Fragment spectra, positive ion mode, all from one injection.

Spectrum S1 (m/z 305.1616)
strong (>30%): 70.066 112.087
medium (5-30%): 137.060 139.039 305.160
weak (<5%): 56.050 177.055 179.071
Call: Tentative composition C15H21N4O3+. Confidence 0.54. RT = 2.6 min.
Possible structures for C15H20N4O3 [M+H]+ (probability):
COc1cc(C=CC(=O)NC2CCCN2C(=N)N)ccc1O (in silico) 0.13
not listed 0.87
Peak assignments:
70.066 = C4H8N+
112.087 = C5H10N3+
137.060 = C8H9O2+
139.039 = C7H7O3+
305.160 = C15H21N4O3+ precursor

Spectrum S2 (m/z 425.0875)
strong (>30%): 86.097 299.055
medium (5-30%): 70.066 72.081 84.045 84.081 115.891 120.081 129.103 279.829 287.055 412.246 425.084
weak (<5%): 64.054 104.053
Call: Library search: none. Formula candidates: C15H17N6O7S+ 0.31. Small ions: 129.103 C6H13N2O+, 120.081 C8H10N+, 86.097 C5H12N+, 84.081 C5H10N+, 84.045 C4H6NO+, 72.081 C4H10N+, 70.066 C4H8N+. RT = 2.7 min

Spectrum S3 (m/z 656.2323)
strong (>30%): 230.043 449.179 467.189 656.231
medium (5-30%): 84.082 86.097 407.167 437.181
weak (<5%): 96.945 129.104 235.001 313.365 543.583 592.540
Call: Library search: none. Formula candidates: C31H39NNaO13+ 0.54. Top candidate: [M+Na]+ of C31H39NO13. If C31H39NNaO13+: peaks explained: 467.189 C21H32NaO10+, 449.179 C21H30NaO9+, 407.167 C28H23O3+, 230.043 C10H9NNaO4+, 86.097 C5H12N+, 84.082 C5H10N+. RT = 2.6 min

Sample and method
Source: Homo sapiens
Mass spectrometer: Q Exactive
Clinical group: rheumatoid arthritis
Extract: methanol-water (1:1)
Time: visit T2
Material: feces
Method: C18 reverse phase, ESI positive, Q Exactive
Treatment: anti-inflammatory diet
Study: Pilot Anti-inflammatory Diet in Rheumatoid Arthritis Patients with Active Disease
